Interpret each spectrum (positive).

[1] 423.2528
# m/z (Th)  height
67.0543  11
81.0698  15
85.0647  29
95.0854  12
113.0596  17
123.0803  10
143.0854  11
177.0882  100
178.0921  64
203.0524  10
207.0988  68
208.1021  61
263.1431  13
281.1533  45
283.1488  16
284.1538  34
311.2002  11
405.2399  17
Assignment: By mass alone: 143.0854 C11H11+, 123.0803 C8H11O+, 113.0596 C6H9O2+, 95.0854 C7H11+, 85.0647 C5H9O+, 81.0698 C6H9+, 67.0543 C5H7+. Retention 4.5 min.

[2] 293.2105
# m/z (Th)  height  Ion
67.0543  25  C5H7+
81.0698  34  C6H9+
93.0698  22  C7H9+
95.0491  22  C6H7O+ (loss of C12H22O2)
95.0854  42  C7H11+ (loss of C11H18O3)
107.0854  29  C8H11+ (loss of C10H18O3)
109.1011  29  C8H13+ (loss of C10H16O3)
119.0855  23  C9H11+ (loss of C9H18O3)
133.1011  23  C10H13+ (loss of C8H16O3)
145.1011  33  C11H13+ (loss of C7H16O3)
229.0860  22
249.1119  25
251.1274  26
257.0806  100
257.1895  22  C18H25O+ (loss of 2 H2O)
275.0916  36
275.2001  92  C18H27O2+ (loss of H2O)
293.2107  71  C18H29O3+ precursor
Assignment: The ion is C18H29O3+. Retention 4.4 min.

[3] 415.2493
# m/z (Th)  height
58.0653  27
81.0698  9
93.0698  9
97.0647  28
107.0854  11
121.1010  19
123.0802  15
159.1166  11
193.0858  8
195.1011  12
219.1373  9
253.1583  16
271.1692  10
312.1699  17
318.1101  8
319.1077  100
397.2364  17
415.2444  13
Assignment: By mass alone: 159.1166 C12H15+, 123.0802 C8H11O+, 107.0854 C8H11+, 97.0647 C6H9O+, 93.0698 C7H9+, 81.0698 C6H9+, 58.0653 C3H8N+. Retention 4.6 min.

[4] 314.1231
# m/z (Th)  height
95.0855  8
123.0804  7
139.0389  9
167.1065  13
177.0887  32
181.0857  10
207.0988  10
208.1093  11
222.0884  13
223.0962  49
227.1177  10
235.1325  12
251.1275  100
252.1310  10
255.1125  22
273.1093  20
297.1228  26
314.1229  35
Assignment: Ion formula probably C14H20NO7+. Another ion of the same compound would help confirm this. Retention 4.6 min.

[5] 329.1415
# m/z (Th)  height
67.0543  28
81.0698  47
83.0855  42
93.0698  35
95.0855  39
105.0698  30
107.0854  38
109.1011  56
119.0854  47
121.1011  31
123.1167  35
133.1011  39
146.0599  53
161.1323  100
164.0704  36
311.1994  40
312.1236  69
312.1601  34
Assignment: By mass alone: 161.1323 C12H17+, 133.1011 C10H13+, 123.1167 C9H15+, 119.0854 C9H11+, 109.1011 C8H13+, 107.0854 C8H11+, 105.0698 C8H9+, 95.0855 C7H11+, 93.0698 C7H9+, 83.0855 C6H11+, 81.0698 C6H9+, 67.0543 C5H7+. Retention 4.7 min.

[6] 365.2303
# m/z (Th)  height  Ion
75.0441  90  C3H7O2+
81.0698  43  C6H9+
83.0854  56  C6H11+
95.0855  94  C7H11+
107.0855  55  C8H11+
109.1011  50  C8H13+
119.0855  47  C9H11+
121.1011  64
123.1167  39  C9H15+
133.1011  40  C10H13+
135.1167  40  C10H15+
145.1010  38  C11H13+
161.0959  42  C11H13O+
187.0752  100  C12H11O2+ (loss of C9H22O3)
203.1065  47  C13H15O2+ (loss of C8H18O3)
271.1691  48  C18H23O2+ (loss of C3H10O3)
329.2102  73  C21H29O3+ (loss of 2 H2O)
347.2212  65  C21H31O4+ (loss of H2O)
Assignment: Ion formula probably C21H33O5+. This scan alone may not settle the call. Retention 4.6 min.

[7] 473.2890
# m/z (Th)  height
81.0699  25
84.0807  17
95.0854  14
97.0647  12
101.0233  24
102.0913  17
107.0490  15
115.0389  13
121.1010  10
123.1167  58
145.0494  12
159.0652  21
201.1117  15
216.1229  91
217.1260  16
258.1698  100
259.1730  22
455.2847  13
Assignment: By mass alone: 159.0652 C7H11O4+, 145.0494 C6H9O4+, 123.1167 C9H15+, 115.0389 C5H7O3+, 107.0490 C7H7O+, 102.0913 C5H12NO+, 101.0233 C4H5O3+, 97.0647 C6H9O+, 95.0854 C7H11+, 84.0807 C5H10N+, 81.0699 C6H9+. Commonly read as 84.0807 (lysine or pipecolate immonium), though other structures fit. Retention 4.5 min.

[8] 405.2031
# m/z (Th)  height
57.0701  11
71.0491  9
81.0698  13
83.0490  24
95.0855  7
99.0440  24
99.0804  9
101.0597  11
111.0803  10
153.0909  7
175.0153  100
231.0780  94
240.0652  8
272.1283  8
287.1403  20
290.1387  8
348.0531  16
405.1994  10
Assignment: By mass alone: 153.0909 C9H13O2+, 111.0803 C7H11O+, 101.0597 C5H9O2+, 99.0804 C6H11O+, 99.0440 C5H7O2+, 95.0855 C7H11+, 83.0490 C5H7O+, 81.0698 C6H9+, 71.0491 C4H7O+, 57.0701 C4H9+. Retention 4.4 min.

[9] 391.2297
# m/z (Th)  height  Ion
71.0855  4  C5H11+
81.0698  5  C6H9+
99.0804  6  C6H11O+
138.0549  5  C7H8NO2+
149.0232  28  C8H5O3+
177.0882  100  C7H9N6+
178.0921  15
183.0651  4  C9H11O4+
207.0987  78  C8H11N6O+ (loss of C7H20O5)
208.1021  11
218.1172  7
253.1410  4
283.1510  29
284.1541  4
Assignment: Likely Hexa(methoxymethyl)melamine, COCN(COC)c1nc(N(COC)COC)nc(N(COC)COC)n1 (C15H30N6O6, [M+H]+). This scan alone may not settle the call. Retention 4.5 min.
Possible structures for C15H30N6O6 [M+H]+ (probability): Hexa(methoxymethyl)melamine, COCN(COC)c1nc(N(COC)COC)nc(N(COC)COC)n1, p=0.87 | not listed, p=0.13

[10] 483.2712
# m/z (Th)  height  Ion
81.0697  1  C6H9+
85.0647  1  C5H9O+
95.0853  1  C7H11+
107.0490  1  C7H7O+
107.0853  1  C8H11+
109.1011  1  C8H13+
113.0596  1  C6H9O2+
123.0803  1  C8H11O+
261.1464  1  C14H22NaO3+
273.1093  2  C14H18NaO4+
279.1560  4  C14H24NaO4+
355.1903  1  C22H27O4+ (loss of C5H13NaO2)
367.2090  2  C18H32NaO6+ (loss of C9H8)
423.2398  2
443.2793  1  C27H39O5+ (loss of HNaO)
464.3077  1
465.2539  2
483.2710  100  C27H40NaO6+ precursor
Assignment: Likely formula C27H40O6 ([M+Na]+, ion C27H40NaO6+). Another ion of the same compound would help confirm this. Retention 4.4 min.

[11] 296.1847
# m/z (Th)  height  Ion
139.0389  8  C7H7O3+ (loss of C9H19NO)
145.1010  4  C11H13+ (loss of C5H13NO4)
189.1274  5  C13H17O+ (loss of C3H9NO3)
208.1092  16  C12H16O3+•
209.1168  9  C12H17O3+ (loss of C4H9NO)
217.1227  5  C14H17O2+ (loss of C2H9NO2)
217.1585  72  C15H21O+ (loss of CH5NO3)
218.1619  20
233.1171  4  C14H17O3+ (loss of C2H9NO)
251.1275  100  C14H19O4+ (loss of C2H7N)
252.1308  8
Assignment: Ion formula probably C16H26NO4+. Retention 4.4 min.

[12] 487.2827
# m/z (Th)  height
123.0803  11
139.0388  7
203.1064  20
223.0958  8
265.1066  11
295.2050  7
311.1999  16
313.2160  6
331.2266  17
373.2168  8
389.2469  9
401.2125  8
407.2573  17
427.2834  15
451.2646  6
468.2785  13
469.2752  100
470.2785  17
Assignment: By mass alone: 139.0388 C7H7O3+, 123.0803 C8H11O+. Retention 4.7 min.

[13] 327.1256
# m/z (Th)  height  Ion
79.0542  18  C6H7+
81.0698  27  C6H9+
93.0698  25  C7H9+
95.0854  21  C7H11+
109.0283  35  C6H5O2+
119.0854  17  C9H11+
121.1011  81
133.1011  16  C10H13+ (loss of C6H10O5S)
135.1167  19  C10H15+ (loss of C6H8O5S)
145.1011  21  C11H13+ (loss of C5H10O5S)
163.1115  33  C11H15O+ (loss of C5H8O4S)
168.1017  27
171.1166  38  C13H15+ (loss of C3H8O5S)
181.1221  27  C11H17O2+ (loss of C5H6O3S)
189.1272  33  C13H17O+ (loss of C3H6O4S)
199.1117  30  C14H15O+ (loss of C2H8O4S)
217.1221  100  C14H17O2+ (loss of C2H6O3S)
235.1327  61  C14H19O3+ (loss of C2H4O2S)
Assignment: Ion formula probably C16H23O5S+. Retention 4.5 min.

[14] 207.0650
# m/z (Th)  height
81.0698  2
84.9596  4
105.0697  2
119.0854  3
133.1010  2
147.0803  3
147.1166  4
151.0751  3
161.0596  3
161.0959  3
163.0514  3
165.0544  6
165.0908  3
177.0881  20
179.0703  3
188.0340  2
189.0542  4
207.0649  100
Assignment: The ion is C11H11O4+. Retention 4.5 min.

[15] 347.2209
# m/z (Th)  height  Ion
55.0545  27  C4H7+
69.0699  31  C5H9+
81.0698  33  C6H9+
82.0650  34
83.0854  68  C6H11+
95.0854  39  C7H11+
97.1011  38  C7H13+
109.1011  37  C8H13+
123.1167  48  C9H15+
174.0548  39
259.1326  29  C16H19O3+ (loss of C5H12O)
294.1485  66
310.2735  66
311.2000  27  C21H27O2+ (loss of 2 H2O)
312.1589  100
329.2106  71  C21H29O3+ (loss of H2O)
330.1702  67
347.2240  30  C21H31O4+ precursor
Assignment: Likely formula C21H30O4 ([M+H]+, ion C21H31O4+). Retention 4.7 min.

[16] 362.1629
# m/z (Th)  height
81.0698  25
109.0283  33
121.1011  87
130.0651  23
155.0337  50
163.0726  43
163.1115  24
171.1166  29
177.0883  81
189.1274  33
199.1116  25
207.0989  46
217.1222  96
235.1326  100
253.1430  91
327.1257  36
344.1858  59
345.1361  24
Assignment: Losses from the precursor: NH3 to 345.1361, H2O + NH3 to 327.1257. By mass alone: 171.1166 C13H15+, 163.1115 C11H15O+, 155.0337 C7H7O4+, 130.0651 C9H8N+, 109.0283 C6H5O2+, 81.0698 C6H9+. Commonly read as 130.0651 (indole methylene), though other structures fit. Formula candidates: C16H28NO6S+, score 0.33. Retention 4.5 min.

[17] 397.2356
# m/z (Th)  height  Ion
69.0699  29  C5H9+
81.0698  30  C6H9+
93.0698  51  C7H9+
95.0854  25  C7H11+
97.0647  53  C6H9O+
105.0698  28  C8H9+
107.0854  57  C8H11+
119.0854  38  C9H11+
121.1011  55
132.0807  26
133.1010  29  C10H13+
137.0596  31  C8H9O2+
161.1323  34  C12H17+
189.0909  100  C12H13O2+
191.1064  41  C12H15O2+
201.0909  24  C13H13O2+ (loss of C12H20O2)
219.1012  27  C13H15O3+ (loss of C12H18O)
379.2461  63
Assignment: Ion formula probably C25H33O4+. May be an in-source fragment. Retention 4.6 min.

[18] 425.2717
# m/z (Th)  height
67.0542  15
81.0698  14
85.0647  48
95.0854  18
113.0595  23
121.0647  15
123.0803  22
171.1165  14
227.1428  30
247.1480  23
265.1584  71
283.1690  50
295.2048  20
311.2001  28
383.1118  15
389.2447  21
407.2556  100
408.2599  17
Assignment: By mass alone: 171.1165 C13H15+, 123.0803 C8H11O+, 121.0647 C8H9O+, 113.0595 C6H9O2+, 95.0854 C7H11+, 85.0647 C5H9O+, 81.0698 C6H9+, 67.0542 C5H7+. Retention 4.7 min.

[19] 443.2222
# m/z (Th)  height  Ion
85.0647  12  C5H9O+
95.0854  3  C7H11+
113.0596  8  C6H9O2+
123.0803  3  C8H11O+
177.0882  10
207.0988  7
265.1585  18
267.1739  3
283.1697  18
295.2050  7
311.2000  4
381.1852  17  C14H26N6NaO5+ (loss of C2H6O2)
383.2005  6  C14H28N6NaO5+ (loss of C2H4O2)
389.2455  5
407.2565  16
413.2115  13  C15H30N6NaO6+ (loss of CH2O)
425.2663  16
443.2223  100  C16H32N6NaO7+ precursor
Assignment: The ion is C16H32N6NaO7+. This scan alone may not settle the call. Retention 4.5 min.

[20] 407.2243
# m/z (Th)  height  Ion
85.0647  5  C5H9O+
99.0439  4  C5H7O2+
163.0724  32  C6H7N6+
177.0881  93  C7H9N6+
207.0987  100  C8H11N6O+
208.1020  5
239.1248  14
253.1404  14
265.1585  9
269.1354  20
283.1507  43
301.1617  6  C11H21N6O4+ (loss of C4H10O3)
Assignment: Likely formula C15H30N6O7 ([M+H]+, ion C15H31N6O7+). Retention 4.5 min.
Possible structures for C15H30N6O7 [M+H]+ (probability): COCOCN(COC)c1nc(N(CO)COC)nc(N(COC)COC)n1, p=0.49 | not listed, p=0.51

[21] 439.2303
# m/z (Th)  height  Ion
69.0699  2  C5H9+
81.0698  3  C6H9+
83.0854  3  C6H11+
95.0854  3  C7H11+
107.0853  2  C8H11+
109.1011  2  C8H13+
111.0803  2  C7H11O+
121.1011  3
123.1167  5  C9H15+
136.0617  4
193.0490  11  C10H9O4+
195.1013  4  C11H15O3+
281.1535  2  C19H21O2+ (loss of C2H15NaO6)
306.1418  3
370.1499  4
403.2103  4
421.2725  4
439.2299  100  C21H36NaO8+ precursor
Assignment: Ion formula probably C21H36NaO8+. Another ion of the same compound would help confirm this. Retention 4.6 min.

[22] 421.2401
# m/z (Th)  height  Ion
177.0881  100  C7H9N6+
207.0987  91  C8H11N6O+
208.1020  5
253.1403  7
283.1510  49
284.1538  4
329.1928  6  C13H25N6O4+ (loss of C3H8O3)
Assignment: Likely COCOCN(COC)c1nc(N(COC)COC)nc(N(COC)COC)n1 (C16H32N6O7, [M+H]+). Retention 4.5 min.
Possible structures for C16H32N6O7 [M+H]+ (probability): COCOCN(COC)c1nc(N(COC)COC)nc(N(COC)COC)n1, p=0.76 | not listed, p=0.24

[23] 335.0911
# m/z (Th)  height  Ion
60.0446  47
95.0854  4
280.2632  7
291.0650  5  C18H11O4+ (loss of C2H4O)
298.2737  9
299.0697  9  C20H11O3+ (loss of 2 H2O)
316.2842  11
317.0803  100  C20H13O4+ (loss of H2O)
318.0836  11
335.0905  40  C20H15O5+ precursor
Assignment: Likely formula C20H14O5 ([M+H]+, ion C20H15O5+). Retention 4.5 min.
Possible structures for C20H14O5 [M+H]+ (probability): O=C1C=Cc2c3c4c(c(O)ccc4c4ccc(O)c1c24)C(O)CC3O (in silico), p=0.13 | O=C1CC2C(=C3c4c2ccc(O)c4C(=O)CC3O)c2cccc(O)c21 (in silico), p=0.04 | not listed, p=0.83

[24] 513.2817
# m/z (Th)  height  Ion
387.2134  30  C21H32NaO5+ (loss of C7H10O2)
388.2169  4
513.2815  100  C28H42NaO7+ precursor
Assignment: Likely formula C28H42O7 ([M+Na]+, ion C28H42NaO7+). Retention 4.6 min.

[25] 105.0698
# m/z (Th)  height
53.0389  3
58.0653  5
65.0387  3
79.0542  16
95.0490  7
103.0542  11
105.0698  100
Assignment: The ion is C8H9+. Retention 4.4 min.

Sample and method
Source: Alternaria
Acquired on: Q Exactive
Extract: ethyl acetate
Time: 3 weeks
Method: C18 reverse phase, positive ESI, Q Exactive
Material: fungal culture extract
Dataset: Chemical and Genetic Fungal Diversity
MassIVE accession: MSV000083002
